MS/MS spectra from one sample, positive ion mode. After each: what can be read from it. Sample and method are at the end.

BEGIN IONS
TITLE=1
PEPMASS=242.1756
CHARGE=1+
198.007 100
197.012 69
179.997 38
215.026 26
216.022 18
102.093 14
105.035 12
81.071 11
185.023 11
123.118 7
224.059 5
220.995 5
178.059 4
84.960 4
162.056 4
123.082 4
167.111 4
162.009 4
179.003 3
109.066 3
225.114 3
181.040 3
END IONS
Best ion formula, uncertain: C13H24NO3+. Some main peaks are unassigned, so the spectrum may be mixed. Retention time: 2.5 min.

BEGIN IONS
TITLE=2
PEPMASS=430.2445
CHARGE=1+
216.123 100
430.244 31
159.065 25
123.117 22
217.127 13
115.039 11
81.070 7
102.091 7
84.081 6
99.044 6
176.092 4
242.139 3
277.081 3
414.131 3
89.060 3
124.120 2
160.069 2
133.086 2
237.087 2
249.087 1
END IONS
Likely COC(=O)CCC(=O)OCCN1C(C)(C)CC(OC(=O)CCC(=O)OC)CC1(C)C (C21H35NO8, [M+H]+). Likely class: Carboxylic acids and derivatives. (p = 0.78). Retention time: 2.6 min.
Possible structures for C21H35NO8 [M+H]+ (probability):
  COC(=O)CCC(=O)OCCN1C(C)(C)CC(OC(=O)CCC(=O)OC)CC1(C)C 0.78
  none of these 0.22
Assigned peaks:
  430.244: precursor
  216.123: C10H18NO4+
  159.065: C7H11O4+
  123.117: C9H15+
  115.039: C5H7O3+
  102.091: C5H12NO+
  99.044: C5H7O2+
  84.081: C5H10N+ tetrahydropyridinium (piperidine type)
  81.070: C6H9+

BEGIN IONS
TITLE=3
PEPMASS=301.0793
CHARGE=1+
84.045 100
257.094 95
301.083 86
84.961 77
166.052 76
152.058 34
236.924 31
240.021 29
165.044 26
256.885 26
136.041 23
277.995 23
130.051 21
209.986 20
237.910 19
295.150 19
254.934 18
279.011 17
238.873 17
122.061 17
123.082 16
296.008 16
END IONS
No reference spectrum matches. No confident formula. Small ions: 130.051 C5H8NO3+, 123.082 C8H11O+, 122.061 C7H8NO+, 84.045 C4H6NO+. Retention time: 2.6 min.

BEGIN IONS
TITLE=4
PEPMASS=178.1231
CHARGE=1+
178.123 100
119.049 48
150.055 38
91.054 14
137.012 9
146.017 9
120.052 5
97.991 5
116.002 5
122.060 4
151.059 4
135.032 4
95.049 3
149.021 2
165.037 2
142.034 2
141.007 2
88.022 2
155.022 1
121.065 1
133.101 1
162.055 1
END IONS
Composition C11H16NO+; not identified further. Retention time: 2.5 min.

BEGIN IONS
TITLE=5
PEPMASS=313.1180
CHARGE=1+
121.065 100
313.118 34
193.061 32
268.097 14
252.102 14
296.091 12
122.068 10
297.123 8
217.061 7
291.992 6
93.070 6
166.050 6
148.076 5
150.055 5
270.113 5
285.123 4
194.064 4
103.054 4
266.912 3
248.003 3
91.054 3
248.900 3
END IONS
Ion C17H17N2O4+, likely [M+H]+ of C17H16N2O4; structure open. This scan alone may not settle the call. (p = 0.81). Retention time: 2.6 min.
Possible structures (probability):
  O=C1COc2cc(C(=O)NC3CCCc4occc43)ccc2N1 as [M+H]+ 0.09
  Miraxanthin-III, O=C(O)C1=CC(=CC=NCCc2ccc(O)cc2)CC(C(=O)O)N1 as [M+H-H2O]+ 0.04
  O=C(C=Cc1ccc([N+](=O)[O-])cc1)NCCc1ccc(O)cc1 as [M+H]+ 0.03
  none of these 0.84
Assigned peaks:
  313.118: precursor
  296.091: C17H14NO4+
  270.113: C16H16NO3+
  268.097: C16H14NO3+
  252.102: C16H14NO2+
  217.061: C11H9N2O3+
  193.061: C9H9N2O3+
  166.050: C8H8NO3+
  150.055: C8H8NO2+
  148.076: C9H10NO+
  121.065: C8H9O+
  93.070: C7H9+

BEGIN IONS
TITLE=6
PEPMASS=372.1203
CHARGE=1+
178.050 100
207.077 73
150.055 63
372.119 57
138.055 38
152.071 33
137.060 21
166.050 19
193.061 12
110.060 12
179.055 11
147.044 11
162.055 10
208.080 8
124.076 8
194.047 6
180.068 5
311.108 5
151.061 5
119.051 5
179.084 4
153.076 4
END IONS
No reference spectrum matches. Formula candidates: C18H18N3O6+ 0.24. Retention time: 2.5 min.

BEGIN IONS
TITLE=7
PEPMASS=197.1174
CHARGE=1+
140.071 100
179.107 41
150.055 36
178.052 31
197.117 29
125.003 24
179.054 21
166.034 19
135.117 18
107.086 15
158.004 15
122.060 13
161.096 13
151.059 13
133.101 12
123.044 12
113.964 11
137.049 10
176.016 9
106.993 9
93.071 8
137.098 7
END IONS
Composition C11H17O3+; not identified further. Some main peaks are unassigned, so the spectrum may be mixed. Retention time: 2.6 min.

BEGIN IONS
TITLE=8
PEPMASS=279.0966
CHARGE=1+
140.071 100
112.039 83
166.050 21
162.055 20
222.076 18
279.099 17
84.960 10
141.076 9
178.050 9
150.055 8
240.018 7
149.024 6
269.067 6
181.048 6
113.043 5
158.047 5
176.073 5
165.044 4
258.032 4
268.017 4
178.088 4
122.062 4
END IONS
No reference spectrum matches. Formula candidates: C13H15N2O5+ 0.17. Small ions: 112.039 C5H6NO2+. Retention time: 2.5 min.

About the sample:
Source: Zea mays
MS platform: Q-Exactive
Preparation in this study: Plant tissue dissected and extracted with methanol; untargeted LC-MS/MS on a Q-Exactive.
Extract: methanol
Material: corn plant tissue
Treatment: untreated control
Data set: Corn-Bacillus Interaction V
Accession: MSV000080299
